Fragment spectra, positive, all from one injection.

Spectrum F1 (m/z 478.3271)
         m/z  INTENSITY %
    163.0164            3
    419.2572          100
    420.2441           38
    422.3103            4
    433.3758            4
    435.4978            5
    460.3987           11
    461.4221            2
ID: The ion is C24H49NO6P+. A better scan would help confirm this. Observed at 18.0 min.

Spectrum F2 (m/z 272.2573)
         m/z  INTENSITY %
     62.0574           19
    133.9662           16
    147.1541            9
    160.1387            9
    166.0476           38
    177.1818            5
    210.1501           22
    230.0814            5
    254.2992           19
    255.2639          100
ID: Tentative composition C16H34NO2+. Much of the strong signal is not assigned to this ion. Observed at 17.2 min.

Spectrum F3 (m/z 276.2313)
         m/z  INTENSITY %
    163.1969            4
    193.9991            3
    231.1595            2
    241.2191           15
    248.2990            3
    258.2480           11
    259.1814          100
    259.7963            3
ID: The ion is C18H30NO+. A better scan would help confirm this. Much of the strong signal is not assigned to this ion. Observed at 16.8 min.

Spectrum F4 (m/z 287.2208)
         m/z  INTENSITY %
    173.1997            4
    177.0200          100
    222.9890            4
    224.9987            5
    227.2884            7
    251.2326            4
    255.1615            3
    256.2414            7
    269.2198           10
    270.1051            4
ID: Tentative composition C16H31O4+. This ion alone may not settle the call. Much of the strong signal is not assigned to this ion. Observed at 17.5 min.

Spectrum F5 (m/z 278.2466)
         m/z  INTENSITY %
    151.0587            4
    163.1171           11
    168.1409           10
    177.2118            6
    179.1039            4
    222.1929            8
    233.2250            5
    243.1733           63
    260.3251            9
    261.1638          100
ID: The ion is C18H32NO+. A better scan would help confirm this. Much of the strong signal is not assigned to this ion. Observed at 17.6 min.

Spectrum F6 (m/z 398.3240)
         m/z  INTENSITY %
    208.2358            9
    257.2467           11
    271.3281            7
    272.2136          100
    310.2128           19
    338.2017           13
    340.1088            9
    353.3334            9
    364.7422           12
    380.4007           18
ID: Tentative composition C23H44NO4+. A better scan would help confirm this. Observed at 17.3 min.

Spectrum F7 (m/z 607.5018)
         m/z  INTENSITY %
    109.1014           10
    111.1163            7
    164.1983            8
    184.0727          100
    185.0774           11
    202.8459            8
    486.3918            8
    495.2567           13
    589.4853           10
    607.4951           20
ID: By mass alone: 111.1163 C8H15+, 109.1014 C8H13+. Observed at 17.9 min.

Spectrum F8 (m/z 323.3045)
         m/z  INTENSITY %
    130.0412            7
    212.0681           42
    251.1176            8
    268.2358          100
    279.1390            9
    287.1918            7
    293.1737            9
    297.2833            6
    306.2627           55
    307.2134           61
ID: The ion is C20H39N2O+. A better scan would help confirm this. Much of the strong signal is not assigned to this ion. Observed at 17.8 min.

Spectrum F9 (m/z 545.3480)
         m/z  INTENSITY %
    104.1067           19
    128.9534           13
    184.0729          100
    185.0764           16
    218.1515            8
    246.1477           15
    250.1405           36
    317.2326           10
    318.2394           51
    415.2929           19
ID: Tentative composition C31H50N2O4P+. This ion alone may not settle the call. Observed at 16.7 min.

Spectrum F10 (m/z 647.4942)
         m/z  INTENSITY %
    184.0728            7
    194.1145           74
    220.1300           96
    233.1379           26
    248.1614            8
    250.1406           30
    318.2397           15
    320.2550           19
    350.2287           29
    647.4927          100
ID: Likely formula C36H68N2O6 ([M+Na]+, ion C36H68N2NaO6+). Observed at 17.4 min.
Peak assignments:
647.4927 C36H68N2NaO6+ (precursor)
350.2287 C18H33NNaO4+
320.2550 C18H35NNaO2+
318.2397 C18H33NNaO2+
250.1406 C12H21NNaO3+
248.1614 C13H23NNaO2+
233.1379 C11H21O5+
220.1300 C11H19NNaO2+
194.1145 C9H17NNaO2+

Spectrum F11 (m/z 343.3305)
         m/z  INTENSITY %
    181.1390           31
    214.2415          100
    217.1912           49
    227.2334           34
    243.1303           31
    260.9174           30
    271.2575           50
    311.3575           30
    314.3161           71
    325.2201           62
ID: Tentative composition C20H43N2O2+. A better scan would help confirm this. Observed at 17.0 min.

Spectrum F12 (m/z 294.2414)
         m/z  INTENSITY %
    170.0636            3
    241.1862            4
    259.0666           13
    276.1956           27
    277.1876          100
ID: The ion is C18H32NO2+. A better scan would help confirm this. Much of the strong signal is not assigned to this ion. Observed at 16.1 min.

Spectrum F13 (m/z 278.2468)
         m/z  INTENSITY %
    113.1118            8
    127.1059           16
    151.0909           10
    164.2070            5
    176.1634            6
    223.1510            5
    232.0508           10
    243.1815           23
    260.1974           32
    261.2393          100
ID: The ion is C18H32NO+. A better scan would help confirm this. Much of the strong signal is not assigned to this ion. Observed at 16.4 min.

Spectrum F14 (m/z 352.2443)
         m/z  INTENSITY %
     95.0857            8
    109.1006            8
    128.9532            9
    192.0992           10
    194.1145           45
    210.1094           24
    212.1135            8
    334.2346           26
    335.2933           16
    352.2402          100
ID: Mass differences fit H2O to 334.2346. By mass alone: 109.1006 C8H13+, 95.0857 C7H11+. Candidate ion formulas, none certain: C18H35NNaO4+, score 0.19. Observed at 17.6 min.

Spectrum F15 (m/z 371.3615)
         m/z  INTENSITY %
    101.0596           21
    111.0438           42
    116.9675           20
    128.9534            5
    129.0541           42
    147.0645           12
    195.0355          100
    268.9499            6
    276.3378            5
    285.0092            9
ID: By mass alone: 111.0438 C6H7O2+, 101.0596 C5H9O2+. Observed at 16.3 min.

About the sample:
Sample origin: Mus musculus
MS platform: LTQ Orbitrap Velos
Run details: extract: MPLEx chloroform/methanol, lipid phase; treatment: wild-type West Nile virus; time: 4 days; method: LC-MS/MS lipidomics, positive mode, C18 150 mm; strain: C57BL/6J; material: brain cortex
Data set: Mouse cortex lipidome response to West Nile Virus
Keywords: omics, lipidomics, WNV
Repository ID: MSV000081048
